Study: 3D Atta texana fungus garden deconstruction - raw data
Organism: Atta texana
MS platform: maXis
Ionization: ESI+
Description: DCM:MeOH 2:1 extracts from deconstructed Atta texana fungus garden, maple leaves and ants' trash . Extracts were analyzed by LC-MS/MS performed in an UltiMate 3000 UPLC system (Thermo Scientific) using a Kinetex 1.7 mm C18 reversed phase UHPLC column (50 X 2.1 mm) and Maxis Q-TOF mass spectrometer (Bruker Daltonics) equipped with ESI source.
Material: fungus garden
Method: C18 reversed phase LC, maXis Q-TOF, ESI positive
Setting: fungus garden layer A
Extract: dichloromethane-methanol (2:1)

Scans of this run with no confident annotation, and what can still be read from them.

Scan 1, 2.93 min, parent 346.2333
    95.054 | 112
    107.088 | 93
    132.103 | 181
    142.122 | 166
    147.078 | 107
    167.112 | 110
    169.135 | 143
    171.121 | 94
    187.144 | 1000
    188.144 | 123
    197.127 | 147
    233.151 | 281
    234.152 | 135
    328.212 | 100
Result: Best ion formula, uncertain: C16H32N3O5+. Estimated probability 0.83.
Ranked candidates for C16H31N3O5 [M+H]+: 0.15 Thr-Leu-Ile, CCC(C)C(NC(=O)C(CC(C)C)NC(=O)C(N)C(C)O)C(=O)O | 0.14 Thr-Leu-Leu, CC(C)CC(NC(=O)C(CC(C)C)NC(=O)C(N)C(C)O)C(=O)O | 0.11 Thr-Ile-Ile, CCC(C)C(NC(=O)C(NC(=O)C(N)C(C)O)C(C)CC)C(=O)O | 0.06 Thr-Ile-Leu, CCC(C)C(NC(=O)C(N)C(C)O)C(=O)NC(CC(C)C)C(=O)O | 0.54 something else
Fragment ions: 142.122 = C8H16NO+ | 187.144 = C9H19N2O2+ (loss of C7H13NO3) | 233.151 = C13H19N3O+•

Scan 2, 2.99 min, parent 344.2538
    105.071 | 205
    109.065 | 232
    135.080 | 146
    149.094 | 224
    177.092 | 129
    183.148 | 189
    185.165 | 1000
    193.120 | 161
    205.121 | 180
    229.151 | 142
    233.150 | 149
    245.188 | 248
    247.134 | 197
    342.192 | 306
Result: Likely formula C17H33N3O4 ([M+H]+, ion C17H34N3O4+). This scan alone may not settle the call. Estimated probability 0.70.
Ranked candidates for C17H33N3O4 [M+H]+: 0.23 Val-Ile-Ile, CCC(C)C(NC(=O)C(NC(=O)C(N)C(C)C)C(C)CC)C(=O)O | 0.09 Val-Leu-Ile, CCC(C)C(NC(=O)C(CC(C)C)NC(=O)C(N)C(C)C)C(=O)O | 0.03 Val-Ile-Leu, CCC(C)C(NC(=O)C(N)C(C)C)C(=O)NC(CC(C)C)C(=O)O | 0.65 something else
Fragment ions: 109.065 = C7H9O+ | 135.080 = C9H11O+ | 149.094 = C8H11N3+• | 183.148 = C10H19N2O+ (loss of C7H15NO3) | 185.165 = C10H21N2O+ (loss of C7H13NO3) | 233.150 = C10H21N2O4+ (loss of C7H13N) | 245.188 = C15H23N3+•

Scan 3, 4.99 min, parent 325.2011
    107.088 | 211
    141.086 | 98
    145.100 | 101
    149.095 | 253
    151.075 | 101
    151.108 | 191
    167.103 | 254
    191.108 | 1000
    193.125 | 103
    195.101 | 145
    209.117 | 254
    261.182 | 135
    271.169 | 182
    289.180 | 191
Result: Best ion formula, uncertain: C18H29O5+. This scan alone may not settle the call.

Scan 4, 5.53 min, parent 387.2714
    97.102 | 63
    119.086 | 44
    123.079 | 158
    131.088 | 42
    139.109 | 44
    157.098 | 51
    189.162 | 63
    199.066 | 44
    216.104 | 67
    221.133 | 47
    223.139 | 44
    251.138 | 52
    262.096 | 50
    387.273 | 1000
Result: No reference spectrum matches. No confident formula. Fragments with one fitting formula: 119.086 C9H11+.

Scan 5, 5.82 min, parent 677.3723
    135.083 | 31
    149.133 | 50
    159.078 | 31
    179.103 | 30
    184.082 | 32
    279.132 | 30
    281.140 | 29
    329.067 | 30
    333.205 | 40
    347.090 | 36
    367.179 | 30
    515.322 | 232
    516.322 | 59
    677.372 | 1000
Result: Best ion formula, uncertain: C31H58NaO14+. This scan alone may not settle the call.

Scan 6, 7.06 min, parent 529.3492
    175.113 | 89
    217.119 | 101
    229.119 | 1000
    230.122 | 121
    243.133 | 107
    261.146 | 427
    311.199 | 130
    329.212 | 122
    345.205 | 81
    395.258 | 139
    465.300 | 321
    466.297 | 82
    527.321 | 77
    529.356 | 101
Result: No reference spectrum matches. No confident formula.

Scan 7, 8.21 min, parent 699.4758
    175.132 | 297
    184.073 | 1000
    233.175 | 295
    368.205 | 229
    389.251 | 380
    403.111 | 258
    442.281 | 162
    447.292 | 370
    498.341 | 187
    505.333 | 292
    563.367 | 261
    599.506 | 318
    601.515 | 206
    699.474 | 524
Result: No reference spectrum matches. No confident formula.

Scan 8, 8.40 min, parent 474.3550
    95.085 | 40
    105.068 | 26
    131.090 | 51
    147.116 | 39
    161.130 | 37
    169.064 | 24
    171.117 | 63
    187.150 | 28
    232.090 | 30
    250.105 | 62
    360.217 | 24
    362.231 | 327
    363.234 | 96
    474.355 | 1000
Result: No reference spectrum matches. No confident formula. Fragments with one fitting formula: 171.117 C13H15+, 95.085 C7H11+.

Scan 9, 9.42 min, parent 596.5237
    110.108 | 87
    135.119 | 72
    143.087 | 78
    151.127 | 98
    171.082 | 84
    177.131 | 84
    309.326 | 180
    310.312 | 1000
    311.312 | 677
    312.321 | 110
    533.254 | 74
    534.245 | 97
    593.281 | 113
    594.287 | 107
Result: Best ion formula, uncertain: C36H70NO5+. Some main peaks are unassigned, so the spectrum may be mixed.

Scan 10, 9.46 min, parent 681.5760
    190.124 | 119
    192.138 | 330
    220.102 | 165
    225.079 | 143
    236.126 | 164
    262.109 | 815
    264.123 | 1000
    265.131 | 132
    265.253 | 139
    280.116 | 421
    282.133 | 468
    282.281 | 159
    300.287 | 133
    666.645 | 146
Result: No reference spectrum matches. No confident formula.

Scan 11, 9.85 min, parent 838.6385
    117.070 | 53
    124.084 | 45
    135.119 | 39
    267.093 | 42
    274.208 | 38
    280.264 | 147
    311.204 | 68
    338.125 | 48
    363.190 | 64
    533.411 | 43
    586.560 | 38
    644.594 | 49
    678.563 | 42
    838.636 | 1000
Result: Composition C46H89NNaO10+; not identified further. This ion alone may not settle the call.

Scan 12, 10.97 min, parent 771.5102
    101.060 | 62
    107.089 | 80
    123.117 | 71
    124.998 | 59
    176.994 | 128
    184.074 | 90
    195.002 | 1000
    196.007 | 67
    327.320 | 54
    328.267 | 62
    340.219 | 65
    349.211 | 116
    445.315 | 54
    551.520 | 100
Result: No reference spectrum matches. No confident formula. Fragments with one fitting formula: 123.117 C9H15+, 101.060 C5H9O2+.

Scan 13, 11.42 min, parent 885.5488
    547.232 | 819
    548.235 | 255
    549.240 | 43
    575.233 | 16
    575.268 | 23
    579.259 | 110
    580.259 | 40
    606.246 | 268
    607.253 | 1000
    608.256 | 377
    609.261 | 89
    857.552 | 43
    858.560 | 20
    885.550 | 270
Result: Likely formula C55H72N4O6 ([M+H]+, ion C55H73N4O6+). Estimated probability 0.90.
Ranked candidates for C55H72N4O6 [M+H]+: 0.30 C=CC1=C(C)C2=NC1=CC1=NC(=C(CC)C1=CO)C=c1[nH]c3c(c1C)C(=O)C(C(=O)OC)C=3C1=NC(=C2)C(C)C1CCC(=O)OCC=C(C)CCCC(C)CCCC(C)CCCC(C)C | 0.07 C=CC1=C(C)C2=NC1=CC1=NC(=CC3=NC4=C(C5=NC(=C2)C(C)C5CCC(=O)OCC=C(C)CCCC(C)CCCC(C)CCCC(C)C)C(O)(C(=O)OC)C(=O)C4=C3C)C(CC)=C1C | 0.04 C=CC1=C2C=C3N=C(C=c4[nH]c5c(c4C)C(=O)C(C(=O)OC)C=5C4=NC(=CC(=N2)C1=CO)C(C)C4CCC(=O)OCC=C(C)CCCC(C)CCCC(C)CCCC(C)C)C(CC)=C3C | 0.59 something else
Fragment ions: 547.232 = C33H31N4O4+ | 579.259 = C34H35N4O5+ | 606.246 = C35H34N4O6+• | 607.253 = C35H35N4O6+ | 885.550 = precursor

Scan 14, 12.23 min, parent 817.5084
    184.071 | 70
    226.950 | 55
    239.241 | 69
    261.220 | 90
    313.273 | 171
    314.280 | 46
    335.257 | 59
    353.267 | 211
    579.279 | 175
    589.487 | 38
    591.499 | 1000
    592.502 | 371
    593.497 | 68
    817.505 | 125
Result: Best ion formula, uncertain: C46H73O12+. This ion alone may not settle the call. Estimated probability 0.64.
Fragment ions: 261.220 = C18H29O+ | 313.273 = C19H37O3+ | 335.257 = C21H35O3+ | 353.267 = C21H37O4+ | 579.279 = C30H43O11+ | 591.499 = C37H67O5+ | 817.505 = precursor
